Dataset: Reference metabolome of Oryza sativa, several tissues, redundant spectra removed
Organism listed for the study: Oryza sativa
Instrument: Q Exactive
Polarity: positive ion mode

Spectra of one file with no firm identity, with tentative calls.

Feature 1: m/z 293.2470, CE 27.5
55.0550 63 C4H7+
67.0549 799 C5H7+
69.0705 113 C5H9+
79.0547 65 C6H7+
81.0704 999 C6H9+
83.0859 99 C6H11+
93.0703 131 C7H9+
95.0859 977 C7H11+
97.1014 35
105.0703 36
107.0858 115 C8H11+
109.1013 416 C8H13+
121.1010 114 C9H13+
123.1167 274 C9H15+
131.0855 67 C10H11+
133.1009 35
135.1169 86 C10H15+
137.1321 129 C10H17+
145.1009 33
147.1168 58 C11H15+
151.1479 64 C11H19+
159.1162 58 C12H15+
163.1478 37
173.1325 127
187.1472 49
243.2101 109 C18H27+ (CH6O2 lost)
261.2203 145 C18H29O+ (CH4O lost)
293.2463 452 C19H33O2+ precursor
Interpretation: Tentatively the lipid FA 18:3 methyl ester (C19H32O2, [M+H]+). Confidence 0.59.

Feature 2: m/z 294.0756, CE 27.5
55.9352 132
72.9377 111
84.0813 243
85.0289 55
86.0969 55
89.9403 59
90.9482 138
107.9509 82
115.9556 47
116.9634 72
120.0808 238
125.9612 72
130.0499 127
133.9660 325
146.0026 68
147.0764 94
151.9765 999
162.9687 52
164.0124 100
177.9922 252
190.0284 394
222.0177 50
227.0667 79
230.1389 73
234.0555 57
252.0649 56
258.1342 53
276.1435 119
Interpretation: Reads as iron adduct ion (FeC10H22O6+). Confidence 0.78.

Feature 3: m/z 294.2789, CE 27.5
55.0551 322 C4H7+
57.0706 115 C4H9+
58.0296 422 C2H4NO+
58.0659 45 C3H8N+
67.0550 326 C5H7+
69.0706 603 C5H9+
71.0861 50 C5H11+
79.0548 118 C6H7+
81.0705 505 C6H9+
83.0861 367 C6H11+
93.0701 216 C7H9+
95.0861 373 C7H11+
97.0657 40 C6H9O+
97.1016 178 C7H13+
100.0760 172 C5H10NO+
107.0859 116 C8H11+
109.1015 218 C8H13+
114.0917 141 C6H12NO+
119.0852 47 C9H11+
121.1014 136 C9H13+
123.1169 64 C9H15+
128.1071 133 C7H14NO+
133.1015 70 C10H13+
142.1229 53 C8H16NO+
147.1163 51 C11H15+
263.2378 57 C18H31O+ (CH5N lost)
276.2321 56
294.2794 999 C19H36NO+ precursor
Interpretation: Tentatively the lipid FA 18:2 amide of methylamine (C19H35NO, [M+H]+). Confidence 0.69.

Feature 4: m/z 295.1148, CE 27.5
84.0450 19
120.0808 34
148.0391 38
150.0773 999 C6H8N5+
166.0867 17
277.1177 12
295.1139 66 C11H15N6O4+ precursor
Interpretation: Tentative composition C11H15N6O4+. Confidence 0.56.
Ranked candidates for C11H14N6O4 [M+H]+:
- CNc1ncnc2c1ncn2C1OC(C(=O)O)C(N)C1O: 0.17
- CC(O)C(NC(=O)N(C)c1ncnc2nc[nH]c12)C(=O)O: 0.04
- none of these: 0.79

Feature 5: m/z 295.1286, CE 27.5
68.0502 41 C4H6N+
69.0342 14
79.0217 32
80.0500 43 C5H6N+
81.0452 13
85.0289 21
114.0550 95 C5H8NO2+
122.0712 412
136.0755 138 C8H10NO+
142.0497 128 C6H8NO3+
144.0474 77
152.0698 24
152.0812 149
153.0782 46
154.0860 999 C8H12NO2+
156.0471 38
164.0700 75 C9H10NO2+
174.0578 81
182.0809 32
190.0862 29
213.1011 14
215.1187 43 C13H15N2O+ (CH4O4 lost)
217.0934 13
231.1124 25
233.1275 48
259.1066 63
277.1178 470 C14H17N2O4+ (H2O lost)
295.1279 542 C14H19N2O5+ precursor
Interpretation: Likely formula C14H18N2O5 ([M+H]+, ion C14H19N2O5+). Confidence 0.75.

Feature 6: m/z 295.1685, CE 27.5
55.0550 97 C4H7+
57.0707 130 C4H9+
67.0549 185 C5H7+
69.0706 115 C5H9+
79.0549 105 C6H7+
81.0706 184 C6H9+
83.0495 75 C5H7O+
83.0859 76 C6H11+
93.0702 95 C7H9+
95.0858 105 C7H11+
97.0649 64 C6H9O+
105.0701 67 C8H9+
107.0857 120 C8H11+
109.1012 100 C8H13+
111.0440 77 C6H7O2+
141.0695 149 C11H9+
155.0851 138 C12H11+
169.1008 84 C13H13+
183.1165 474 C14H15+
184.1243 127 C14H16+•
197.0957 91 C14H13O+ (C6H10O lost)
197.1325 297 C15H17+ (C5H6O2 lost)
207.1162 75 C16H15+ (C4H8O2 lost)
239.1426 65 C17H19O+ (C3H4O lost)
253.1222 88 C17H17O2+ (C3H6 lost)
267.1734 105 C19H23O+ (CO lost)
277.2154 232
295.1681 999 C20H23O2+ precursor
Interpretation: Tentative composition C20H23O2+. Confidence 0.80.

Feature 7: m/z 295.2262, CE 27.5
55.0551 270 C4H7+
67.0550 734 C5H7+
69.0706 216 C5H9+
71.0862 281 C5H11+
79.0549 319 C6H7+
81.0341 122 C5H5O+
81.0705 417 C6H9+
83.0860 372 C6H11+
91.0545 142 C7H7+
93.0702 445 C7H9+
95.0496 139 C6H7O+
95.0859 290 C7H11+
97.1015 500 C7H13+
99.0808 194 C6H11O+
105.0701 142 C8H9+
107.0857 396 C8H11+
109.1014 434 C8H13+
119.0856 118 C9H11+
121.1013 150 C9H13+
125.0960 361 C8H13O+
133.1008 158 C10H13+
135.1167 197 C10H15+
151.1113 323 C10H15O+
161.1325 132 C12H17+
189.1121 235
259.2040 120
277.2158 999 C18H29O2+ (H2O lost)
295.2266 237 C18H31O3+ precursor
Interpretation: Tentatively the lipid FA 18:3;O (C18H30O3, [M+H]+). Confidence 0.55.

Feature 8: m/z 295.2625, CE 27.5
55.0551 485 C4H7+
57.0707 288 C4H9+
67.0550 545 C5H7+
69.0705 999 C5H9+
71.0863 210 C5H11+
79.0548 180 C6H7+
81.0704 956 C6H9+
83.0860 874 C6H11+
91.0545 168 C7H7+
93.0703 337 C7H9+
95.0859 943 C7H11+
97.1015 774 C7H13+
105.0703 246 C8H9+
107.0859 349 C8H11+
109.1013 560 C8H13+
111.1169 169 C8H15+
119.0854 357 C9H11+
121.1011 356 C9H13+
123.1168 247 C9H15+
133.1009 418 C10H13+
135.1165 272 C10H15+
147.1166 280 C11H15+
149.1324 160 C11H17+
161.1320 276 C12H17+
163.1478 168 C12H19+
245.2261 554 C18H29+ (CH6O2 lost)
263.2362 735 C18H31O+ (CH4O lost)
295.2632 193 C19H35O2+ precursor
Interpretation: Tentatively the lipid FA 18:1;O methyl ester (C19H36O3, [M+H-H2O]+). Confidence 0.66.
